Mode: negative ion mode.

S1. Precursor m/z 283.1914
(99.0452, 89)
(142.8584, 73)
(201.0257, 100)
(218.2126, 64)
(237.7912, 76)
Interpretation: Tentative composition C16H27O4-. A better scan would help confirm this. The spectrum may be mixed. It comes off at 28.1 min. Energy setting: 30.

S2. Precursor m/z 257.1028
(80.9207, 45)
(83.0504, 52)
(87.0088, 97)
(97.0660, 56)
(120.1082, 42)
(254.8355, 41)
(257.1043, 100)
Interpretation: Tentative composition C12H17O6-. (p = 0.90) The spectrum may be mixed. It comes off at 28.1 min. Energy setting: 30.
Peak formulas, by exact mass: m/z 257.1043 precursor; m/z 97.0660 C6H9O-; m/z 87.0088 C3H3O3-; m/z 83.0504 C5H7O-

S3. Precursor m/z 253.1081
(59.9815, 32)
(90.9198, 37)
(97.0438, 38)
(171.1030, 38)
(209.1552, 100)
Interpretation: Tentative composition C13H17O5-. Another ion of the same compound would help confirm this. The spectrum may be mixed. It comes off at 28.1 min. Energy setting: 30.

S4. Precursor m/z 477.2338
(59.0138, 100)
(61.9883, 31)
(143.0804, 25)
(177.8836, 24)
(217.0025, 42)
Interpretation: Tentative composition C22H37O11-. A better scan would help confirm this. Much of the strong signal is not assigned to this ion. It comes off at 28.1 min. Energy setting: 30.

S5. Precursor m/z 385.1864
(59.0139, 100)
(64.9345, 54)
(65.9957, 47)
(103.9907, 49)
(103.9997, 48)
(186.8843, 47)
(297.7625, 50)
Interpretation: Tentative composition C19H29O8-. A better scan would help confirm this. Much of the strong signal is not assigned to this ion. The spectrum may be mixed. It comes off at 28.1 min. Energy setting: 30.

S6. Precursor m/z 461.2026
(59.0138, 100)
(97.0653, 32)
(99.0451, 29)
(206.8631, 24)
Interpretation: Composition C21H33O11-; not identified further. A better scan would help confirm this. (p = 0.90) The spectrum may be mixed. It comes off at 28.1 min. Energy setting: 30.
Peak formulas, by exact mass: m/z 99.0451 C5H7O2-; m/z 97.0653 C6H9O-; m/z 59.0138 C2H3O2-

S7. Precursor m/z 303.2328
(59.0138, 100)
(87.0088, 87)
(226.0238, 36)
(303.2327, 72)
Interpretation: Composition C20H31O2-; not identified further. A better scan would help confirm this. The spectrum may be mixed. It comes off at 28.1 min. Energy setting: 30.

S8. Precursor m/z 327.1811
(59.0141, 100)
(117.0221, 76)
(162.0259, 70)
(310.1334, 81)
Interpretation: Tentative composition C17H27O6-. Much of the strong signal is not assigned to this ion. The spectrum may be mixed. It comes off at 28.1 min. Energy setting: 30.

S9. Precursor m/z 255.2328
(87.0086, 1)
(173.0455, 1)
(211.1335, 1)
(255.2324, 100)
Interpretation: Tentative composition C16H31O2-. A better scan would help confirm this. It comes off at 28.1 min. Energy setting: 30.

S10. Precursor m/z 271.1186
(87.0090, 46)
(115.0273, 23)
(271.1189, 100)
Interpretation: Composition C13H19O6-; not identified further. A better scan would help confirm this. (p = 0.96). It comes off at 28.1 min. Energy setting: 30.
Peak formulas, by exact mass: m/z 271.1189 precursor; m/z 87.0090 C3H3O3-

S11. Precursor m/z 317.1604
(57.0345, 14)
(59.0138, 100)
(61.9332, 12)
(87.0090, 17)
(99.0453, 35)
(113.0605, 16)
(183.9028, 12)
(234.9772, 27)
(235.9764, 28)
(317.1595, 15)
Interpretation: Tentative composition C15H25O7-. (p = 0.84). It comes off at 28.1 min. Energy setting: 30.
Peak formulas, by exact mass: m/z 317.1595 precursor; m/z 113.0605 C6H9O2-; m/z 99.0453 C5H7O2-; m/z 87.0090 C3H3O3-; m/z 59.0138 C2H3O2-; m/z 57.0345 C3H5O-

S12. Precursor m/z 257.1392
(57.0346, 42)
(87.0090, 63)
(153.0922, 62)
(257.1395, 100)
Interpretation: Likely formula C13H22O5 ([M-H]-, ion C13H21O5-). (p = 0.71) The spectrum may be mixed. It comes off at 28.1 min. Energy setting: 30.
Peak formulas, by exact mass: m/z 257.1395 precursor; m/z 153.0922 C9H13O2-; m/z 87.0090 C3H3O3-; m/z 57.0346 C3H5O-

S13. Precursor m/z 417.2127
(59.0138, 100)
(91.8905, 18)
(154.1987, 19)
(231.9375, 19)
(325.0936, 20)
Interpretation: Composition C20H33O9-; not identified further. A better scan would help confirm this. (p = 0.96). It comes off at 28.1 min. Energy setting: 30.
Peak formulas, by exact mass: m/z 59.0138 C2H3O2-

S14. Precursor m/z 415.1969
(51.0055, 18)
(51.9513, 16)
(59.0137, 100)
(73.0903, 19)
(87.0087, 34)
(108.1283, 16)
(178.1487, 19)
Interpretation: Tentative composition C20H31O9-. (p = 0.56) The spectrum may be mixed. It comes off at 28.1 min. Energy setting: 30.
Peak formulas, by exact mass: m/z 87.0087 C3H3O3-; m/z 59.0137 C2H3O2-

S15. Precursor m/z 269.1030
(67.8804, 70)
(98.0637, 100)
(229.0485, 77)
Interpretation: Tentative composition C13H17O6-. A better scan would help confirm this. The spectrum may be mixed. It comes off at 28.1 min. Energy setting: 30.

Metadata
Organism or sample type: Caenorhabditis elegans
MS platform: Thermo Orbitrap ID-X Tribrid
Genotype: wild type
Time: day 1 adult
Material: whole worms (day 1 adults)
Method: negative mode lipidomics, C18
Medium: NGM plates with OP50, 51 mM NaCl
This injection: sample source: C.Elegans tissue
Study: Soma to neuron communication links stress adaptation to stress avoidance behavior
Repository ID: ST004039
